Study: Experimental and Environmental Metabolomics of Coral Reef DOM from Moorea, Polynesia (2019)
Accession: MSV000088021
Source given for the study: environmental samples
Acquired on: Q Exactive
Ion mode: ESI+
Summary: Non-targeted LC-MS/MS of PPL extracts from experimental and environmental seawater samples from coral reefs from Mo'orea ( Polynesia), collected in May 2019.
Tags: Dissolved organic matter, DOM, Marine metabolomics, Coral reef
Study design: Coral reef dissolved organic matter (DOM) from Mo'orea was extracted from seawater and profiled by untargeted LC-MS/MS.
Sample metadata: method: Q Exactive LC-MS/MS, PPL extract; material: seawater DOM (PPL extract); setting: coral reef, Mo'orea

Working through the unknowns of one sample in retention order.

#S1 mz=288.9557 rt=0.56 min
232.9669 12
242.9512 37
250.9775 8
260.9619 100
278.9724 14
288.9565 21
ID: Likely inorganic or metal-containing ion.

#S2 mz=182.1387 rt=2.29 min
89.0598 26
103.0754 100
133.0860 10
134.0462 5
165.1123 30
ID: Mass differences fit NH3 to 165.1123. [M+NH4]+ of C7H16O4, probably Triethylene glycol monomethyl ether, COCCOCCOCCO.
Ranked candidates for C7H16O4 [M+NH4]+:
  Triethylene glycol monomethyl ether, COCCOCCOCCO (0.80)
  other (0.20)

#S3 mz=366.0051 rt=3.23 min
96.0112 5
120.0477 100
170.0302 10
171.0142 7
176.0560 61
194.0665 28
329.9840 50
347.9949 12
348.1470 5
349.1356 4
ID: Mass differences fit H2O to 347.9949, 2 H2O to 329.9840.

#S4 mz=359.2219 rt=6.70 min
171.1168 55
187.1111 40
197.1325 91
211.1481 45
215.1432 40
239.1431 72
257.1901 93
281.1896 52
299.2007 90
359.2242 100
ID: Mass differences fit C2H4O2 to 299.2007. Fragments with one fitting formula: 171.1168 C13H15+. Tentative formulas, best first: C22H31O4+ (score 0.90, explains 91%). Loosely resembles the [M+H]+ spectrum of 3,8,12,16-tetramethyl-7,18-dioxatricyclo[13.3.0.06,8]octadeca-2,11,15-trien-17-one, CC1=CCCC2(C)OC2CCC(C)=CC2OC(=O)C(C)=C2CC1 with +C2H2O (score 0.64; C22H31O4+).

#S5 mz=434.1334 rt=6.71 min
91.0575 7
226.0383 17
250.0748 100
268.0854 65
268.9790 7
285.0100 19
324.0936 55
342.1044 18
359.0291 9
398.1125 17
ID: Mass differences fit 2 H2O to 398.1125.

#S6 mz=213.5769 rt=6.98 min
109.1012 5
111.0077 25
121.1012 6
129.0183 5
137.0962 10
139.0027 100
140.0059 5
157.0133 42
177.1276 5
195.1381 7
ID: Not annotated.

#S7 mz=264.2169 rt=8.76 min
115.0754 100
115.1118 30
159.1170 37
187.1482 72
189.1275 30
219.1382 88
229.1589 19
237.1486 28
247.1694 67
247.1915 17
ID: Mass differences fit NH3 to 247.1915. Likely formula C13H26O4 ([M+NH4]+, ion C13H30NO4+). Some main peaks are unassigned, so the spectrum may be mixed.

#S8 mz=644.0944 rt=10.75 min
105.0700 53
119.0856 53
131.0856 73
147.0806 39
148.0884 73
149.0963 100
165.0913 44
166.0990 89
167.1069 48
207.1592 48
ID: Fragments with one fitting formula: 149.0963 C10H13O+, 131.0856 C10H11+, 105.0700 C8H9+.

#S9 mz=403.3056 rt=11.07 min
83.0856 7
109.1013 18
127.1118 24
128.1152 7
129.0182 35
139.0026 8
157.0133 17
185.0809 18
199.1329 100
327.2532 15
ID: Likely formula C22H42O6 ([M+H]+, ion C22H43O6+).

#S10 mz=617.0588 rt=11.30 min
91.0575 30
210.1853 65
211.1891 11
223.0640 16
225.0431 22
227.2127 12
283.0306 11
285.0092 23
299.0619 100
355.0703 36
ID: Likely siloxane background ion.

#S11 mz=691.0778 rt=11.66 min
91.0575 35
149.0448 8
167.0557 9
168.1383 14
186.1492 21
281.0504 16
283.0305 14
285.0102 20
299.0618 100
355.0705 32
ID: Fragments with one fitting formula: 168.1383 C10H18NO+, 149.0448 C5H9O5+.

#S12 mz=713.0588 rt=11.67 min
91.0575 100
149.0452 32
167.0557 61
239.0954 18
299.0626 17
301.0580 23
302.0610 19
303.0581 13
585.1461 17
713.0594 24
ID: No annotation.

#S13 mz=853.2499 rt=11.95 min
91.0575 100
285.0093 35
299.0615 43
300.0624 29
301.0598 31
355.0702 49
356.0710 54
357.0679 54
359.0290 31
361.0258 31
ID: No annotation.

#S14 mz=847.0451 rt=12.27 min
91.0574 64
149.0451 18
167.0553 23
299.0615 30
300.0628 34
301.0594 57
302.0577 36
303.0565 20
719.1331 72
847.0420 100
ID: Fragments with one fitting formula: 149.0451 C5H9O5+.

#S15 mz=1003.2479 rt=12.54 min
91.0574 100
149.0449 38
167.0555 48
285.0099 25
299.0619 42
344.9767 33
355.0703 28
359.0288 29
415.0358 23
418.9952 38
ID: Likely siloxane background ion.

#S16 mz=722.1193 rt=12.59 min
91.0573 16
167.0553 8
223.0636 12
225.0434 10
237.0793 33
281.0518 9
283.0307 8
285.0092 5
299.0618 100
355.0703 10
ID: Likely siloxane background ion.
